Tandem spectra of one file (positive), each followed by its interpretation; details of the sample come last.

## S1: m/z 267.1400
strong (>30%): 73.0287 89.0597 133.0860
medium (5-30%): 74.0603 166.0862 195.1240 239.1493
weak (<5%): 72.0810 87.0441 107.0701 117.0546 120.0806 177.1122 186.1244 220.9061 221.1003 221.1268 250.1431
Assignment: Low-mass fragments fit 89.0597 C4H9O2+, 73.0287 C3H5O2+. Commonly read as 89.0597 (polyethylene glycol unit), though other structures fit. No confident formula. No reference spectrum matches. Elutes at 1.0 min.

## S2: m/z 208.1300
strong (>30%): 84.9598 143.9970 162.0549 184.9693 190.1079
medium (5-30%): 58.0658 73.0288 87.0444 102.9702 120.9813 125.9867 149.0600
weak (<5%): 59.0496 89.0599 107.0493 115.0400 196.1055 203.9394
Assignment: Tentative composition C12H18NO2+. Some main peaks are unassigned, so the spectrum may be mixed. Elutes at 1.0 min.

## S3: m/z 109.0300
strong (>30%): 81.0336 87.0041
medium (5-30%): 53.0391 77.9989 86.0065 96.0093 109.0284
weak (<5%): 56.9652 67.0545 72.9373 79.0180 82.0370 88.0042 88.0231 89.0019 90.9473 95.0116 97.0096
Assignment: Likely formula C6H4O2 ([M+H]+, ion C6H5O2+). Some main peaks are unassigned, so the spectrum may be mixed. Elutes at 1.0 min.

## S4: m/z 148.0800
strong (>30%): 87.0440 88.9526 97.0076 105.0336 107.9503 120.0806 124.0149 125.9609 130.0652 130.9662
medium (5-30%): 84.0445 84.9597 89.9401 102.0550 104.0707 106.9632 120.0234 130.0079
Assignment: No confident formula. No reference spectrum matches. Elutes at 1.1 min.

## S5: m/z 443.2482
strong (>30%): 73.0286 [C3H5O2+] 89.0597 [C4H9O2+] 133.0858 [C6H13O3+]
medium (5-30%): 177.1121 [C8H17O4+]
weak (<5%): 87.0437 [C4H7O2+] 216.0298 218.7496 292.1556 308.1676
Assignment: Likely formula C19H38O11 ([M+H]+, ion C19H39O11+). Confidence 0.76. Elutes at 1.1 min.
Structure candidates for C19H38O11 [M+H]+, most likely first: O=COCCOCCOCCOCCOCCOCCOCCOCCOCCO (in silico): 0.17; O=C(O)CCOCCOCCOCCOCCOCCOCCOCCOCCO: 0.05; not listed: 0.78

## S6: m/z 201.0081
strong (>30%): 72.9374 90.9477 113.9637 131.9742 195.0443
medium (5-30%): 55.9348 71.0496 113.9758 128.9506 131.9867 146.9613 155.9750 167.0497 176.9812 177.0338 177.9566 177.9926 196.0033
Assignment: Reads as inorganic or metal-containing ion. Confidence 0.80. Elutes at 1.1 min.

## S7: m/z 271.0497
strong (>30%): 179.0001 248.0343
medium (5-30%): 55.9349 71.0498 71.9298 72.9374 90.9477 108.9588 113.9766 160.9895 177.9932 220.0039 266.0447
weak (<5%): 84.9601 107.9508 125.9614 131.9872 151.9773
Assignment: Likely iron adduct ion: FeC10H17NO4+. Confidence 0.86. Elutes at 1.1 min.

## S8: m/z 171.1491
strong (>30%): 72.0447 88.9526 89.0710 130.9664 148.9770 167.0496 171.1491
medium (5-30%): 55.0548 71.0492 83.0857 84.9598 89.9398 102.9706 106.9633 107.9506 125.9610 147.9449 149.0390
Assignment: Likely formula C9H18N2O ([M+H]+, ion C9H19N2O+). Some main peaks are unassigned, so the spectrum may be mixed. Elutes at 1.1 min.

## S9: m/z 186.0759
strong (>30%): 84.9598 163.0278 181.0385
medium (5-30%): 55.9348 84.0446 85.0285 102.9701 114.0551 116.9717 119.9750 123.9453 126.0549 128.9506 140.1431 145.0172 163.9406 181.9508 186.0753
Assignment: Tentative composition C8H12NO4+. Some main peaks are unassigned, so the spectrum may be mixed. Elutes at 1.1 min.

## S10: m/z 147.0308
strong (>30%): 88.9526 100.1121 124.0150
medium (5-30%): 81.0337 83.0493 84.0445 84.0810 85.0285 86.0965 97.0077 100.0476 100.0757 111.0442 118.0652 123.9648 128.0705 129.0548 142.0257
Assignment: Low-mass fragments fit 85.0285 C4H5O2+, 84.0445 C4H6NO+, 83.0493 C5H7O+, 81.0337 C5H5O+. No confident formula. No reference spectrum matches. Elutes at 1.1 min.

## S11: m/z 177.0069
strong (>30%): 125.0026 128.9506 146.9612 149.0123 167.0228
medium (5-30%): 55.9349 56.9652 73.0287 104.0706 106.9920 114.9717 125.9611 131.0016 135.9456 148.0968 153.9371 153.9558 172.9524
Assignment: Likely iron adduct ion: FeC2H9N4O2+. Confidence 0.91. Elutes at 1.1 min.

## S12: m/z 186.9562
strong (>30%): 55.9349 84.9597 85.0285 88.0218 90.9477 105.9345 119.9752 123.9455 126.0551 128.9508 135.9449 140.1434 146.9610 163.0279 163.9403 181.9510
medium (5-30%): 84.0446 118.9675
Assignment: Reads as inorganic or metal-containing ion. Confidence 0.80. Elutes at 1.2 min.

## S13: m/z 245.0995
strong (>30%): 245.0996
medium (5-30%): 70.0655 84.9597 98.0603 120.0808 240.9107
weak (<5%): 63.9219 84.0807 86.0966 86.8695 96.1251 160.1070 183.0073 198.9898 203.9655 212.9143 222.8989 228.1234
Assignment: Low-mass fragments fit 120.0808 C8H10N+, 98.0603 C5H8NO+, 86.0966 C5H12N+, 84.0807 C5H10N+, 70.0655 C4H8N+. Commonly read as 120.0808 (phenylalanine immonium), 86.0966 (leucine or isoleucine immonium), 84.0807 (lysine or pipecolate immonium), though other structures fit. No confident formula. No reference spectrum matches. Elutes at 1.2 min.

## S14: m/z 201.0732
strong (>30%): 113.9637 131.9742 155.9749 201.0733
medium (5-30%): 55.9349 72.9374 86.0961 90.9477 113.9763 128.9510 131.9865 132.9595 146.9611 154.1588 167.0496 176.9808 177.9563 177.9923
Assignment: Reads as inorganic or metal-containing ion. A better scan would help confirm this. Confidence 0.78. Elutes at 1.2 min.

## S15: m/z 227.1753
strong (>30%): 100.1121 [C6H14N+ loss of C6H9NO2] 227.1751 [precursor]
medium (5-30%): 86.0966 [C5H12N+ loss of C7H11NO2] 156.0773 163.9401 181.9507 186.9568 203.9380 209.1656 [C12H21N2O+ loss of H2O]
weak (<5%): 90.9767 105.9350 110.8987 128.9505 146.9608
Assignment: Tentatively 1,8-diazacyclotetradecane-2,7-dione, O=C1CCCCC(=O)NCCCCCCN1 (C12H22N2O2, [M+H]+). A better scan would help confirm this. Confidence 0.59. Elutes at 1.2 min.
Structure candidates for C12H22N2O2 [M+H]+, most likely first: 1,8-diazacyclotetradecane-2,7-dione, O=C1CCCCC(=O)NCCCCCCN1: 0.59; not listed: 0.41

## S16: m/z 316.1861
strong (>30%): 70.0654 [C4H8N+] 157.0972 [C7H13N2O2+ loss of C7H13NO3] 185.0918 [C8H13N2O3+ loss of C6H13NO2] 229.1547 [C11H21N2O3+ loss of C3H5NO2]
medium (5-30%): 60.0448 [C2H6NO+] 86.0964 [C5H12N+] 87.0440 [C4H7O2+] 132.1017 [C6H14NO2+ loss of C8H12N2O3] 216.1233 [C10H18NO4+ loss of C4H8N2O] 316.1836 [precursor]
weak (<5%): 71.0688 72.0811 74.9271 84.0802 149.0596 230.1576
Assignment: Tentatively Ser-Pro-Ile, CCC(C)C(NC(=O)C1CCCN1C(=O)C(N)CO)C(=O)O or a related isomer (C14H25N3O5, [M+H]+). Confidence 0.55. Elutes at 1.2 min.
Structure candidates for C14H25N3O5 [M+H]+, most likely first: Ser-Pro-Ile, CCC(C)C(NC(=O)C1CCCN1C(=O)C(N)CO)C(=O)O: 0.55; Ser-Pro-Leu, CC(C)CC(NC(=O)C1CCCN1C(=O)C(N)CO)C(=O)O: 0.10; not listed: 0.35

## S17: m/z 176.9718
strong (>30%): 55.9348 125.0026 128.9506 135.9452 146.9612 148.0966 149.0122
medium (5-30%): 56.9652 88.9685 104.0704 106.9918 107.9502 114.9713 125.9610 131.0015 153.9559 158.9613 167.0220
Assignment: Reads as inorganic or metal-containing ion. Confidence 0.80. Elutes at 1.2 min.

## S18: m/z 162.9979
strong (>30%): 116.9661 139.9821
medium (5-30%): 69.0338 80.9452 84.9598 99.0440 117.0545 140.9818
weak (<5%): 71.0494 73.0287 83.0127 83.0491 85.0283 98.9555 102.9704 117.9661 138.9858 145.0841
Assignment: Reads as inorganic or metal-containing ion. A better scan would help confirm this. Confidence 0.78. Elutes at 1.2 min.

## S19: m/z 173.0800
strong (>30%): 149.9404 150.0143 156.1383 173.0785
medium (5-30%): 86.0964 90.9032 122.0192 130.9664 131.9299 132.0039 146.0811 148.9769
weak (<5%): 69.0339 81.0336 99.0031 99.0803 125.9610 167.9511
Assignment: Tentative composition C8H13O4+. A better scan would help confirm this. Some main peaks are unassigned, so the spectrum may be mixed. Elutes at 1.3 min.

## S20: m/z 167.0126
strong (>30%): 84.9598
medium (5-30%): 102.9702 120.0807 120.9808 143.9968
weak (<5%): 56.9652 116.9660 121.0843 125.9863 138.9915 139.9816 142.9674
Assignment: Likely calcium adduct ion: CaC5H7N2O2+. Confidence 0.86. Elutes at 1.3 min.

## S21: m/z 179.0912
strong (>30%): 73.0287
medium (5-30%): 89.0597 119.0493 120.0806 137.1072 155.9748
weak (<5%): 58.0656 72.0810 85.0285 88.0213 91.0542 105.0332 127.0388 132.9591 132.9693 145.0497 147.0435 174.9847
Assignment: Ranked ion formulas (unconfirmed): C7H15O5+ (score 0.54, explains 49%). The first would be C7H14O5 as [M+H]+. Under C7H15O5+: peaks explained: 89.0597 C4H9O2+, 85.0285 C4H5O2+, 73.0287 C3H5O2+. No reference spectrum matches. Elutes at 1.3 min.

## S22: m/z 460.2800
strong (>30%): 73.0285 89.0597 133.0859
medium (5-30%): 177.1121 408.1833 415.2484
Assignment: Low-mass fragments fit 133.0859 C6H13O3+, 89.0597 C4H9O2+, 73.0285 C3H5O2+. Commonly read as 133.0859 (polyethylene glycol unit), 89.0597 (polyethylene glycol unit), though other structures fit. Ranked ion formulas (unconfirmed): C25H38N3O5+ (score 0.46, explains 93%); C23H43NO6P+ (score 0.16, explains 93%). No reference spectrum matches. Elutes at 1.3 min.

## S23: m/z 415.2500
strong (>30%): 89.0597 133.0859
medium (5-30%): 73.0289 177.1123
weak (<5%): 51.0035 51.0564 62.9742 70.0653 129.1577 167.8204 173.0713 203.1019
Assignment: Low-mass fragments fit 133.0859 C6H13O3+, 89.0597 C4H9O2+, 73.0289 C3H5O2+. Commonly read as 133.0859 (polyethylene glycol unit), 89.0597 (polyethylene glycol unit), though other structures fit. No confident formula. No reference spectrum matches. Elutes at 1.3 min.

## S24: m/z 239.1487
strong (>30%): 89.0597 [C4H9O2+ (piece *CCOCCO)] 133.0859 [C6H13O3+ (piece *CCOCCOCCO)]
medium (5-30%): 73.0286 [C3H5O2+ loss of C7H18O4] 177.1123 [C8H17O4+ (piece *CCOCCOCCOCCO)] 195.1227 [C8H19O5+ loss of C2H4O] 239.1493 [precursor]
weak (<5%): 62.0603 87.0442 90.0630 107.0703 117.0549 137.0598 151.0966 152.0702
Assignment: Likely pentaethylene glycol, OCCOCCOCCOCCOCCO (C10H22O6, [M+H]+). Confidence 0.88. Elutes at 1.3 min.
Structure candidates for C10H22O6 [M+H]+, most likely first: pentaethylene glycol, OCCOCCOCCOCCOCCO: 0.88; not listed: 0.12

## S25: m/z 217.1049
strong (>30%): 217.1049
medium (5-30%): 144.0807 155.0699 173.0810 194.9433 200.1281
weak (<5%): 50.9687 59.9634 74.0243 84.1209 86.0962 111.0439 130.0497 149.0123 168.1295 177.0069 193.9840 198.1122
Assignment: Tentative composition C9H14N4NaO+. A better scan would help confirm this. Elutes at 1.4 min.

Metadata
Source given for the study: environmental samples
Instrument: Q Exactive
Preparation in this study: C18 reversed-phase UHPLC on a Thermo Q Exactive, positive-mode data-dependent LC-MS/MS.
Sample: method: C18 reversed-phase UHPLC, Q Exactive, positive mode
Project: EMP 500 Metabolomics
Keywords: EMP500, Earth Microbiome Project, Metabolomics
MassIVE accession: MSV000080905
